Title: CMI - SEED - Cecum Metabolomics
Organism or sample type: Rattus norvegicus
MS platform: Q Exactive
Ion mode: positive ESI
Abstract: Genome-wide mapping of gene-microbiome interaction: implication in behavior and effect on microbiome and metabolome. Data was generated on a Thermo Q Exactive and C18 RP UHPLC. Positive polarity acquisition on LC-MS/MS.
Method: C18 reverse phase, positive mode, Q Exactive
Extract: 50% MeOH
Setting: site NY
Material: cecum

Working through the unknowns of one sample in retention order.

{"id": "F1", "precursorMz": 233.1493, "z": "1+", "retentionTimeS": 35, "ions": [[233.1498,13,"C10H21N2O4+ (precursor)"],[215.1384,3],[187.1444,13,"C9H19N2O2+ (CH2O2 lost)"],[132.1017,27,"C6H14NO2+"],[106.1305,3],[101.0709,4,"C4H9N2O+"],[86.0966,16,"C5H12N+"],[84.9597,14],[84.0446,4],[74.0602,100,"C3H8NO+"],[56.0499,4]]}
Annotation: Likely formula C10H20N2O4 ([M+H]+, ion C10H21N2O4+).
Possible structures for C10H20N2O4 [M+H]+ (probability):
- Threonylleucine, CC(C)CC(NC(=O)C(N)C(C)O)C(=O)O 0.30
- Thr-Ile, CCC(C)C(NC(=O)C(N)C(C)O)C(=O)O 0.10
- none of these 0.60

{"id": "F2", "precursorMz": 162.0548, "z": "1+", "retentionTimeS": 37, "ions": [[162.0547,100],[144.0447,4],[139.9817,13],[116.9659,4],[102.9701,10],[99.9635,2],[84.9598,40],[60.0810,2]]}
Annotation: Likely metal adduct ion.

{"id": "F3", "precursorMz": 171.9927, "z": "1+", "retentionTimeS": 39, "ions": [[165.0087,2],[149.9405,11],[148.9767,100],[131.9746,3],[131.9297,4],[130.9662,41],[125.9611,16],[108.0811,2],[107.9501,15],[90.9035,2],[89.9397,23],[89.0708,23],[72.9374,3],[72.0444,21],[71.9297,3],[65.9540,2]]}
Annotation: Likely inorganic or metal-containing ion.

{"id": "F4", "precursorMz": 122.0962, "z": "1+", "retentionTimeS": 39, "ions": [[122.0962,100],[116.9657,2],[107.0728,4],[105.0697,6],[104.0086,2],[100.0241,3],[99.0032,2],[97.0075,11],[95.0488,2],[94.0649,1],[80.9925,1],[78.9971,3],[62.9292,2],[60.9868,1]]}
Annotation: Likely formula C8H11N ([M+H]+, ion C8H12N+).

{"id": "F5", "precursorMz": 168.0654, "z": "1+", "retentionTimeS": 40, "ions": [[168.0652,9,"C8H10NO3+ (precursor)"],[142.9817,12],[141.0369,7],[140.0703,34,"C7H10NO2+ (CO lost)"],[140.0340,65,"C6H6NO3+ (C2H4 lost)"],[139.9821,11],[116.9660,13],[112.0757,12,"C6H10NO+ (C2O2 lost)"],[102.9701,12],[84.9597,100],[69.0699,38,"C5H9+ (C3HNO3 lost)"]]}
Annotation: Best ion formula, uncertain: C8H10NO3+.

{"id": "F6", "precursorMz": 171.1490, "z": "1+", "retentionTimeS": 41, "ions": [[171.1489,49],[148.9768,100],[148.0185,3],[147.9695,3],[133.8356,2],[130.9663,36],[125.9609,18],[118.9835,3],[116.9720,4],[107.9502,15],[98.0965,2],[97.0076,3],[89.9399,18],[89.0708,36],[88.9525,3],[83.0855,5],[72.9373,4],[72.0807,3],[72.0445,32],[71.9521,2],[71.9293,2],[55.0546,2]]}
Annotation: Best ion formula, uncertain: C9H19N2O+. Much of the strong signal is not assigned to this ion.

{"id": "F7", "precursorMz": 227.1388, "z": "1+", "retentionTimeS": 53, "ions": [[210.0585,7],[203.9385,7],[157.0604,100,"C6H9N2O3+ (C5H10 lost)"],[119.9764,6],[97.0284,11,"C5H5O2+"],[90.9768,6]]}
Annotation: [M+H]+ of C11H18N2O3; best candidate, uncertain: pentobarbital, CCCC(C)C1(CC)C(=O)NC(=O)NC1=O. A better scan would help confirm this.
Possible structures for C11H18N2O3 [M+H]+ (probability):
- pentobarbital, CCCC(C)C1(CC)C(=O)NC(=O)NC1=O 0.60
- 5-ethyl-5-pentan-3-yl-1,3-diazinane-2,4,6-trione, CCC(CC)C1(CC)C(=O)NC(=O)NC1=O 0.06
- Amobarbital, CCC1(CCC(C)C)C(=O)N=C(O)NC1=O 0.04
- 5-ethyl-5-(2-methylbutan-2-yl)-1,3-diazinane-2,4,6-trione, CCC(C)(C)C1(CC)C(=O)NC(=O)NC1=O 0.03
- none of these 0.27

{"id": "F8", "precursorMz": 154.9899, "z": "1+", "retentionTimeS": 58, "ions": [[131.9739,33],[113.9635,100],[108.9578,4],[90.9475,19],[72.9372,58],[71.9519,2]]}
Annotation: Likely inorganic or metal-containing ion.

{"id": "F9", "precursorMz": 314.2066, "z": "1+", "retentionTimeS": 60, "ions": [[314.2062,100,"C15H28N3O4+ (precursor)"],[268.2012,33,"C14H26N3O2+ (CH2O2 lost)"],[263.9681,6],[156.0766,9,"C6H10N3O2+"],[110.0711,43,"C5H8N3+"]]}
Annotation: Likely formula C15H27N3O4 ([M+H]+, ion C15H28N3O4+). Class: Carboxylic acids and derivatives.
Possible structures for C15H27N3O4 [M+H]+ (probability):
- CCCCCC(O)C(CCO)n1cnc(CC(N)C(=O)O)c1 (in silico) 0.15
- none of these 0.85

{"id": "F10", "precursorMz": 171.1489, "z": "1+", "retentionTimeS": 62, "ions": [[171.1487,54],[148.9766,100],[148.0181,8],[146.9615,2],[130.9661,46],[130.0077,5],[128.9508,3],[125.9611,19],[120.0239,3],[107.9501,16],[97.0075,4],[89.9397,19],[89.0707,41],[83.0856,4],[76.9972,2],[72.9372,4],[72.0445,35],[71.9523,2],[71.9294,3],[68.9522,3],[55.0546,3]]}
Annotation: Best ion formula, uncertain: C9H19N2O+. Much of the strong signal is not assigned to this ion.

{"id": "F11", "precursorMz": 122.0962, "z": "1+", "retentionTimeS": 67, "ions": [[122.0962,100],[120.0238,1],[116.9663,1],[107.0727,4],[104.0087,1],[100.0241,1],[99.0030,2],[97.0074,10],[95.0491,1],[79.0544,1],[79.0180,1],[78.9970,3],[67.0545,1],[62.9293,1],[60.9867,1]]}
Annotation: Best ion formula, uncertain: C8H12N+.

{"id": "F12", "precursorMz": 194.1172, "z": "1+", "retentionTimeS": 68, "ions": [[194.1172,100,"C11H16NO2+ (precursor)"],[136.0472,2],[135.0438,63,"C8H7O2+ (C3H9N lost)"],[130.9892,2],[125.1212,1],[112.9783,2],[111.9683,2],[107.0490,4,"C7H7O+ (C4H9NO lost)"],[74.9578,1],[71.9520,2],[62.9851,1],[58.0655,20,"C3H8N+"],[50.9484,1]]}
Annotation: [M]+ of C11H16NO2; best candidate, uncertain: (4-carboxyphenyl)methyl-trimethylazanium, C[N+](C)(C)Cc1ccc(C(=O)O)cc1.
Possible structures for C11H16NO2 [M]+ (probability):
- (4-carboxyphenyl)methyl-trimethylazanium, C[N+](C)(C)Cc1ccc(C(=O)O)cc1 0.58
- (3-carboxyphenyl)methyl-trimethylazanium, C[N+](C)(C)Cc1cccc(C(=O)O)c1 0.06
- none of these 0.36

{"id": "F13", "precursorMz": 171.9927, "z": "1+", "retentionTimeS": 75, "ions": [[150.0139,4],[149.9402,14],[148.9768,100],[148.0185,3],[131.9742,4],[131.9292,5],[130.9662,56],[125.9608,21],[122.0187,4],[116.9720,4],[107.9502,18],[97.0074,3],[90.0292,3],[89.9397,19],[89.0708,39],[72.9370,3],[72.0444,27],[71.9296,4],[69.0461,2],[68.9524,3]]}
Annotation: Likely inorganic or metal-containing ion.

{"id": "F14", "precursorMz": 174.0547, "z": "1+", "retentionTimeS": 78, "ions": [[174.0546,73,"C10H8NO2+ (precursor)"],[163.1005,5],[151.9378,8],[150.0141,7],[146.0598,100,"C9H8NO+ (CO lost)"],[132.0802,7],[122.0193,6],[118.9675,5],[116.9759,4],[63.0366,4]]}
Annotation: Likely formula C10H7NO2 ([M+H]+, ion C10H8NO2+). A better scan would help confirm this.
Possible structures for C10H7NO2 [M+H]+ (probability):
- 2-quinolinecarboxylic acid, O=C(O)c1ccc2ccccc2n1 0.15
- N-Phenylmaleimide, O=C1C=CC(=O)N1c1ccccc1 0.04
- 8-hydroxyisoquinoline-5-carbaldehyde, O=Cc1ccc(O)c2cnccc12 0.04
- none of these 0.77

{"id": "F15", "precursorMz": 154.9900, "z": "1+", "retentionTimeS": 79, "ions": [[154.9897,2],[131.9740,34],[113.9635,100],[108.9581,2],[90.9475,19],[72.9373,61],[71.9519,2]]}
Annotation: Likely inorganic or metal-containing ion.
